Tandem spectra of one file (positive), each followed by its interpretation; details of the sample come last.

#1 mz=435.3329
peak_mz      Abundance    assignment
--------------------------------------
182.1539     3
209.1649     31           C12H21N2O+
210.1489     21           C12H20NO2+
226.1913     48           C12H24N3O+
228.1593     6            C12H22NO3+
309.2536     4
335.2444     8            C18H31N4O2+
336.2279     100          C18H30N3O3+ (loss of C6H13N)
337.2314     3
417.3225     37           C24H41N4O2+ (loss of H2O)
435.3330     49           C24H43N4O3+ precursor
Interpretation: Best ion formula, uncertain: C24H43N4O3+. Possibly formed in the source. Estimated probability 0.64. RT 3532 s.

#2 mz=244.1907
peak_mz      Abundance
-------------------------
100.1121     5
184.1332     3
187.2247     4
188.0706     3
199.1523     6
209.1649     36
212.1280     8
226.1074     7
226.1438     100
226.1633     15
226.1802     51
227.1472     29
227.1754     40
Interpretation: Best ion formula, uncertain: C13H26NO3+. Some main peaks are unassigned, so the spectrum may be mixed. RT 3542 s.

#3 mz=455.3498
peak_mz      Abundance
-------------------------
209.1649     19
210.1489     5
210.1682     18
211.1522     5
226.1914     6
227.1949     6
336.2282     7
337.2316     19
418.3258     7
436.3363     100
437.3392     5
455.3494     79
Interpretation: Best ion formula, uncertain: C24H45N4O4+. What was isolated is the M+2 isotope of that ion. RT 3559 s.

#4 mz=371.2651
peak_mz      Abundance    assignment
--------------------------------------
227.1754     4
244.2020     12           C12H26N3O2+
336.2281     9            C18H30N3O3+ (loss of H2O + NH3)
337.2122     32
338.2155     5
339.2182     3
353.2550     6            C18H33N4O3+ (loss of H2O)
354.2386     100          C18H32N3O4+ (loss of NH3)
Interpretation: [M+H]+ of C18H34N4O4; a weak lead is N'-[6-[(6-amino-6-oxohexanoyl)amino]hexyl]hexanediamide, NC(=O)CCCCC(=O)NCCCCCCNC(=O)CCCCC(N)=O or something close to it. Estimated probability 0.50. RT 3573 s.
Chance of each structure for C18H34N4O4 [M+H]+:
N'-[6-[(6-amino-6-oxohexanoyl)amino]hexyl]hexanediamide, NC(=O)CCCCC(=O)NCCCCCCNC(=O)CCCCC(N)=O: 0.23
other: 0.77

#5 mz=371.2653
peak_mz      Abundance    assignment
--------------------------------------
227.1756     4
244.2021     12           C12H26N3O2+
336.2283     8            C18H30N3O3+ (loss of H2O + NH3)
337.2123     32
338.2157     5
353.2551     6            C18H33N4O3+ (loss of H2O)
354.2387     100          C18H32N3O4+ (loss of NH3)
Interpretation: [M+H]+ of C18H34N4O4; a weak lead is N'-[6-[(6-amino-6-oxohexanoyl)amino]hexyl]hexanediamide, NC(=O)CCCCC(=O)NCCCCCCNC(=O)CCCCC(N)=O or something close to it. Estimated probability 0.50. RT 3611 s.
Chance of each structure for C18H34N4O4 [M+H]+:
N'-[6-[(6-amino-6-oxohexanoyl)amino]hexyl]hexanediamide, NC(=O)CCCCC(=O)NCCCCCCNC(=O)CCCCC(N)=O: 0.23
other: 0.77

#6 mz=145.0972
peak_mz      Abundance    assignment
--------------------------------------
100.1121     24
103.9555     7
111.0442     6
113.8572     4
117.0699     6
117.9954     4
128.0707     100          C6H10NO2+ (loss of NH3)
128.1434     16
136.8284     4
140.1248     3
Interpretation: Tentatively Adipamide, NC(=O)CCCCC(N)=O (C6H12N2O2, [M+H]+). Estimated probability 0.65. RT 3623 s.
Chance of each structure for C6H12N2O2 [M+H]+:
Adipamide, NC(=O)CCCCC(N)=O: 0.65
other: 0.35

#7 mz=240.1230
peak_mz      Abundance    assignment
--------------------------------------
112.0757     30           C6H10NO+
114.0913     9            C6H12NO+
140.0707     3
178.1232     3
194.1175     7            C11H16NO2+ (loss of CH2O2)
195.1227     17
198.1123     8            C10H16NO3+ (loss of C2H2O)
204.1019     16           C12H14NO2+ (loss of 2 H2O)
208.1331     14
212.1290     5            C11H18NO3+ (loss of CO)
222.0730     4
222.1125     100          C12H16NO3+ (loss of H2O)
222.1495     7
222.9926     19
223.1441     52
223.9765     9
Interpretation: C12H18NO4+; most likely C12H17NO4 as [M+H]+. No structure assigned. Estimated probability 0.88. RT 3624 s.

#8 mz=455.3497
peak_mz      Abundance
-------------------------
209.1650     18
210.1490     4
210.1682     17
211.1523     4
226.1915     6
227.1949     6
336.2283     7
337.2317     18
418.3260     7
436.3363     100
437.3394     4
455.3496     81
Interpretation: Best ion formula, uncertain: C24H45N4O4+. What was isolated is the M+2 isotope of that ion. RT 3626 s.

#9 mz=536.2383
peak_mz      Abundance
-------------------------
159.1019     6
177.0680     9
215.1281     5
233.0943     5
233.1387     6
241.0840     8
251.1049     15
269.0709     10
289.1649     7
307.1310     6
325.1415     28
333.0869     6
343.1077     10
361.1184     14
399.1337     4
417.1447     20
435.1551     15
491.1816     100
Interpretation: Mass differences fit C2H7N to 491.1816. Tentative formulas, best first: C25H40NNaO8P+ 0.32. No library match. RT 3646 s.

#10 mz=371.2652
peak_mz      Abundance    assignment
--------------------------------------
227.1755     4
244.2020     13           C12H26N3O2+
336.2283     9            C18H30N3O3+ (loss of H2O + NH3)
337.2122     35
338.2157     4
339.2183     3
353.2551     6            C18H33N4O3+ (loss of H2O)
354.2387     100          C18H32N3O4+ (loss of NH3)
Interpretation: [M+H]+ of C18H34N4O4; a weak lead is N'-[6-[(6-amino-6-oxohexanoyl)amino]hexyl]hexanediamide, NC(=O)CCCCC(=O)NCCCCCCNC(=O)CCCCC(N)=O or something close to it. Estimated probability 0.50. RT 3647 s.
Chance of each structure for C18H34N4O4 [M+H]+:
N'-[6-[(6-amino-6-oxohexanoyl)amino]hexyl]hexanediamide, NC(=O)CCCCC(=O)NCCCCCCNC(=O)CCCCC(N)=O: 0.23
other: 0.77

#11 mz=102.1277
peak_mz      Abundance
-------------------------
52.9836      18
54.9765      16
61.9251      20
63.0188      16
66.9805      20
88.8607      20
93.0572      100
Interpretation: Ion formula C6H16N+; adduct and structure open. Some main peaks are unassigned, so the spectrum may be mixed. RT 3659 s.

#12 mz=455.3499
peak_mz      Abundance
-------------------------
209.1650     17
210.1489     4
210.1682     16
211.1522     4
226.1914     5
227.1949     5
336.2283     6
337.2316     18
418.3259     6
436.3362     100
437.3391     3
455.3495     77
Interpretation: Best ion formula, uncertain: C24H45N4O4+. What was isolated is the M+2 isotope of that ion. RT 3662 s.

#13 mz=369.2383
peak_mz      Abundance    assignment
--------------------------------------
210.1489     11           C12H20NO2+
227.1754     4
228.1594     5            C12H22NO3+
242.1750     6            C13H24NO3+
337.2119     100          C18H29N2O4+ (loss of CH4O)
350.0658     4
351.0692     12
Interpretation: Best ion formula, uncertain: C19H33N2O5+. Estimated probability 0.61. RT 3685 s.

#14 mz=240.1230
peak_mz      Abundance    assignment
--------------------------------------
112.0757     26           C6H10NO+
114.0915     9            C6H12NO+
128.0705     5            C6H10NO2+
140.0706     4            C7H10NO2+
142.1227     7            C8H16NO+ (loss of C4H2O3)
184.1694     3
194.1178     8            C11H16NO2+ (loss of CH2O2)
195.1226     15
198.1131     7            C10H16NO3+ (loss of C2H2O)
204.1020     16           C12H14NO2+ (loss of 2 H2O)
208.1332     11
222.0741     7
222.1125     100          C12H16NO3+ (loss of H2O)
222.1494     8
222.1862     4
222.9932     12
223.1443     38
223.9771     8
Interpretation: C12H18NO4+; most likely C12H17NO4 as [M+H]+. No structure assigned. Estimated probability 0.86. RT 3690 s.

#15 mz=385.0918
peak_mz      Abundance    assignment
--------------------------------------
193.0495     19           C10H9O4+
313.0706     4            C17H13O6+ (loss of C3H4O2)
341.0655     74           C18H13O7+ (loss of C2H4O)
359.0760     8            C18H15O8+ (loss of C2H2)
368.0764     2
385.0916     100          C20H17O8+ precursor
Interpretation: Tentatively O=C1OCCOC(=O)c2ccc(cc2)C(=O)OCCOC(=O)c2ccc1cc2 (C20H16O8, [M+H]+). Estimated probability 0.59. RT 3702 s.
Chance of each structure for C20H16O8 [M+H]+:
O=C1OCCOC(=O)c2ccc(cc2)C(=O)OCCOC(=O)c2ccc1cc2: 0.59
O=C1OCCOC(=O)c2cccc(c2)C(=O)OCCOC(=O)c2cccc1c2: 0.05
other: 0.36

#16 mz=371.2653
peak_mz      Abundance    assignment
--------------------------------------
227.1755     3
244.2020     12           C12H26N3O2+
336.2282     8            C18H30N3O3+ (loss of H2O + NH3)
337.2122     31
338.2156     5
353.2550     6            C18H33N4O3+ (loss of H2O)
354.2386     100          C18H32N3O4+ (loss of NH3)
Interpretation: [M+H]+ of C18H34N4O4; a weak lead is N'-[6-[(6-amino-6-oxohexanoyl)amino]hexyl]hexanediamide, NC(=O)CCCCC(=O)NCCCCCCNC(=O)CCCCC(N)=O or something close to it. Estimated probability 0.50. RT 3716 s.
Chance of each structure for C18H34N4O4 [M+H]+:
N'-[6-[(6-amino-6-oxohexanoyl)amino]hexyl]hexanediamide, NC(=O)CCCCC(=O)NCCCCCCNC(=O)CCCCC(N)=O: 0.23
other: 0.77

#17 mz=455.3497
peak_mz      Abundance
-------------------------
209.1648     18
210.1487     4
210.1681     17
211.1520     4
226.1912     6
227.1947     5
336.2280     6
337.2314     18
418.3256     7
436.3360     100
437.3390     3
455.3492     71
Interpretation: Ion formula C24H45N4O4+; adduct and structure open. What was isolated is the M+2 isotope of that ion. RT 3758 s.

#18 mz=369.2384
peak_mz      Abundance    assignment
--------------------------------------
210.1489     13           C12H20NO2+
227.1755     4            C12H23N2O2+
228.1594     5            C12H22NO3+
242.1751     7            C13H24NO3+
337.2120     100          C18H29N2O4+ (loss of CH4O)
350.0659     5
351.0692     12
Interpretation: Best ion formula, uncertain: C19H33N2O5+. Estimated probability 0.61. RT 3770 s.

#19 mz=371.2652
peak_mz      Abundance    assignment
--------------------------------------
227.1754     4
244.2020     12           C12H26N3O2+
336.2281     9            C18H30N3O3+ (loss of H2O + NH3)
337.2121     33
338.2157     4
353.2549     6            C18H33N4O3+ (loss of H2O)
354.2386     100          C18H32N3O4+ (loss of NH3)
Interpretation: [M+H]+ of C18H34N4O4; a weak lead is N'-[6-[(6-amino-6-oxohexanoyl)amino]hexyl]hexanediamide, NC(=O)CCCCC(=O)NCCCCCCNC(=O)CCCCC(N)=O or something close to it. Estimated probability 0.50. RT 3773 s.
Chance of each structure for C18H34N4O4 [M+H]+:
N'-[6-[(6-amino-6-oxohexanoyl)amino]hexyl]hexanediamide, NC(=O)CCCCC(=O)NCCCCCCNC(=O)CCCCC(N)=O: 0.23
other: 0.77

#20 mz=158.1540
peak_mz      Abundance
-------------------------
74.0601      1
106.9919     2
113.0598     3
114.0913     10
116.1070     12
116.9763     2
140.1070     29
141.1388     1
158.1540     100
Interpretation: C9H20NO+; most likely C9H19NO as [M+H]+. No structure assigned. RT 3790 s.

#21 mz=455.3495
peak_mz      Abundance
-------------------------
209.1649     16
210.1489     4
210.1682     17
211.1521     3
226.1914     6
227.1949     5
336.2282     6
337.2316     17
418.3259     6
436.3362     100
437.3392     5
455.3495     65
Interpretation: Best ion formula, uncertain: C24H45N4O4+. What was isolated is the M+2 isotope of that ion. RT 3792 s.

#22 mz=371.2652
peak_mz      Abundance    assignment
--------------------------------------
227.1754     4
244.2020     12           C12H26N3O2+
336.2280     9            C18H30N3O3+ (loss of H2O + NH3)
337.2121     31
338.2155     6
353.2549     6            C18H33N4O3+ (loss of H2O)
354.2386     100          C18H32N3O4+ (loss of NH3)
Interpretation: [M+H]+ of C18H34N4O4; a weak lead is N'-[6-[(6-amino-6-oxohexanoyl)amino]hexyl]hexanediamide, NC(=O)CCCCC(=O)NCCCCCCNC(=O)CCCCC(N)=O or something close to it. Estimated probability 0.50. RT 3807 s.
Chance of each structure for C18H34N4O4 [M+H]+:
N'-[6-[(6-amino-6-oxohexanoyl)amino]hexyl]hexanediamide, NC(=O)CCCCC(=O)NCCCCCCNC(=O)CCCCC(N)=O: 0.23
other: 0.77

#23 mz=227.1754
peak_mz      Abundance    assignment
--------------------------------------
100.1120     11           C6H14N+
209.1648     100          C12H21N2O+ (loss of H2O)
227.1755     12           C12H23N2O2+ precursor
Interpretation: C12H23N2O2+; most likely C12H22N2O2 as [M+H]+. No structure assigned. Estimated probability 0.80. RT 3846 s.
Chance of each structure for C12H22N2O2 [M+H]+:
1,8-diazacyclotetradecane-2,7-dione, O=C1CCCCC(=O)NCCCCCCN1: 0.23
other: 0.77

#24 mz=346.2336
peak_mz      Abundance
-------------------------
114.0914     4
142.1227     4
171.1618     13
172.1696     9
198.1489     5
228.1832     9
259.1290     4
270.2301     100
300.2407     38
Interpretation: Tentative formulas, best first: C16H32N3O5+ 0.40. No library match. RT 3871 s.

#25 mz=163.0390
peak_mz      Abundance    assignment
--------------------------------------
107.0856     12
121.1013     10
129.9587     4
133.0284     100          C8H5O2+ (loss of CH2O)
135.0440     24           C8H7O2+ (loss of CO)
135.0800     4
135.1167     5
145.0646     6
163.0388     17           C9H7O3+ precursor
Interpretation: Best ion formula, uncertain: C9H7O3+. A better scan would help confirm this. Estimated probability 0.85. RT 3878 s.

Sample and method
Source given for the study: environmental samples
Acquired on: LTQ Orbitrap Velos Pro
Sample metadata: health: hydraulic fracturing unimpacted; microcosm type: abiotic; treatment: DBNPA biocide; time: day 0; material: stream water; setting: East Elk stream
Dataset: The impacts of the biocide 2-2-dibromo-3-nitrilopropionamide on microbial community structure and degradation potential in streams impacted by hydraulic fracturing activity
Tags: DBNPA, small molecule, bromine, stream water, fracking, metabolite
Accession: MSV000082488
